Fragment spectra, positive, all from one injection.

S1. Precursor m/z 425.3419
+++ (over 40%)	425.3426 [C29H45O2+ (precursor)]
++ (10 to 40%)	81.0700 [C6H9+] 83.0855 [C6H11+] 93.0699 [C7H9+] 95.0855 [C7H11+] 107.0854 [C8H11+] 109.1011 [C8H13+] 121.1010 123.1169 [C9H15+] 135.1169 [C10H15+] 159.1490 173.0962 [C12H13O+] 191.1057 [C12H15O2+] 407.3325
Assignment: Composition C29H45O2+; not identified further. Class: Steroids and steroid derivatives. Confidence 0.99. RT = 704 s

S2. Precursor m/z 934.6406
+++ (over 40%)	163.1117 [C11H15O+] 219.1744 [C15H23O+ from *Cc1cc(C(C)(C)C)c(O)c(C(C)(C)C)c1] 415.1748 [C23H27O7+] 471.2375 [C27H35O7+] 527.3000 [C31H43O7+]
++ (10 to 40%)	83.0493 [C5H7O+] 107.0491 [C7H7O+ hydroxybenzyl] 149.0598 [C9H9O2+] 259.1693 [C17H23O2+] 563.2276 581.2373 [C32H37O10+] 619.2909 637.2999 [C36H45O10+] 675.3524
Assignment: [M+NH4]+ of C56H84O10, probably CC(C)(C)c1cc(CCC(=O)OCC(CO)(COC(=O)CCc2cc(C(C)(C)C)c(O)c(C(C)(C)C)c2)COC(=O)CCc2cc(C(C)(C)C)c(O)c(C(C)(C)C)c2)cc(C(C)(C)C)c1O. Confidence 0.74. RT = 713 s.
Ranked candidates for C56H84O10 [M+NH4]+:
  CC(C)(C)c1cc(CCC(=O)OCC(CO)(COC(=O)CCc2cc(C(C)(C)C)c(O)c(C(C)(C)C)c2)COC(=O)CCc2cc(C(C)(C)C)c(O)c(C(C)(C)C)c2)cc(C(C)(C)C)c1O (74%)
  none of these (26%)

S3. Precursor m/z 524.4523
+++ (over 40%)	89.0597 133.0858
++ (10 to 40%)	85.1012 [C6H13+] 177.1120 283.1750 [C12H27O7+] 507.4250 [C28H59O7+ loss of NH3]
+ (up to 10%)	83.0856 [C6H11+] 97.1012 [C7H13+] 99.1168 107.0704 111.1167 117.0909 195.1226 313.3102
Assignment: Tentatively CCCCCCCCCCCCCCCCOCCOCCOCCOCCOCCOCCO or a related isomer (C28H58O7, [M+NH4]+). Class: Organooxygen compounds. Confidence 0.57. RT = 713 s.
Ranked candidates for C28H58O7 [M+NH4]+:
  CCCCCCCCCCCCCCCCOCCOCCOCCOCCOCCOCCO (57%)
  none of these (43%)

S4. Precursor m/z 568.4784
+++ (over 40%)	89.0597 133.0858
++ (10 to 40%)	85.1013 [C6H13+] 177.1120 551.4527 [C30H63O8+ loss of NH3]
+ (up to 10%)	81.0701 [C6H9+] 83.0857 [C6H11+] 95.0856 [C7H11+] 97.1011 [C7H13+] 109.1013 [C8H13+] 117.0906 [C6H13O2+] 313.3095 327.2011 [C14H31O8+] 550.4847
Assignment: Tentatively CCCCCCCCCCCCCCCCOCCOCCOCCOCCOCCOCCOCCO or a related isomer (C30H62O8, [M+NH4]+). Class: Organooxygen compounds. Confidence 0.69. RT = 714 s.
Ranked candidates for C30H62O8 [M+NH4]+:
  CCCCCCCCCCCCCCCCOCCOCCOCCOCCOCCOCCOCCO (69%)
  none of these (31%)

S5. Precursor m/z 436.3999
+++ (over 40%)	89.0597
++ (10 to 40%)	85.1013 [C6H13+] 133.0859 195.1226 [C8H19O5+] 419.3730 [C24H51O5+ loss of NH3]
+ (up to 10%)	83.0856 97.1011 [C7H13+] 107.0703 [C4H11O3+] 111.1169 151.0965 [C6H15O4+] 177.1120 313.3102
Assignment: Likely 2-[2-[2-(2-hexadecoxyethoxy)ethoxy]ethoxy]ethanol, CCCCCCCCCCCCCCCCOCCOCCOCCOCCO or a close isomer (C24H50O5, [M+NH4]+). Class: Organooxygen compounds. Confidence 0.73. RT = 715 s.
Ranked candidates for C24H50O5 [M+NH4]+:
  2-[2-[2-(2-hexadecoxyethoxy)ethoxy]ethoxy]ethanol, CCCCCCCCCCCCCCCCOCCOCCOCCOCCO (73%)
  none of these (27%)

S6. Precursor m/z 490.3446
+++ (over 40%)	361.1924 [C21H30O3P+] 417.2549 [C25H38O3P+ loss of C4H11N]
++ (10 to 40%)	305.1300 [C17H22O3P+] 473.3171 [C29H46O3P+ loss of NH3]
+ (up to 10%)	81.0700 [C6H9+] 93.0698 [C7H9+] 95.0855 [C7H11+] 109.1012 [C8H13+] 117.0909 119.0856 123.1166 [C9H15+] 159.1166 173.1539 249.0685
Assignment: Likely formula C29H45O3P ([M+NH4]+, ion C29H49NO3P+). Class: Benzene and substituted derivatives. Confidence 0.78. RT = 715 s

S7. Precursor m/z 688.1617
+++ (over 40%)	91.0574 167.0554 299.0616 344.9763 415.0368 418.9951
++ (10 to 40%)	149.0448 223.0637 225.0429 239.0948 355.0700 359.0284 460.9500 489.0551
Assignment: Reads as siloxane background ion. Confidence 0.95. RT = 715 s

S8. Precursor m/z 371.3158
+++ (over 40%)	101.0597 [C5H9O2+] 111.0440 [C6H7O2+] 129.0546 [C6H9O3+] 147.0651 [C6H11O4+]
+ (up to 10%)	83.0491 [C5H7O+]
Assignment: [M+H]+ of C22H42O4, probably Di(2-ethylhexyl) adipate, CCCCC(CC)COC(=O)CCCCC(=O)OCC(CC)CCCC. Class: Fatty Acyls. Confidence 0.87. RT = 716 s.
Ranked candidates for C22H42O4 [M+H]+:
  Di(2-ethylhexyl) adipate, CCCCC(CC)COC(=O)CCCCC(=O)OCC(CC)CCCC (87%)
  none of these (13%)

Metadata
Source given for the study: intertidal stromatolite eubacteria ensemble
Instrument: Q Exactive
This injection: setting: stromatolite barrage pool; method: C18 reverse phase, positive ESI, Q Exactive; material: pool water (dissolved organic matter); site: S8
Project: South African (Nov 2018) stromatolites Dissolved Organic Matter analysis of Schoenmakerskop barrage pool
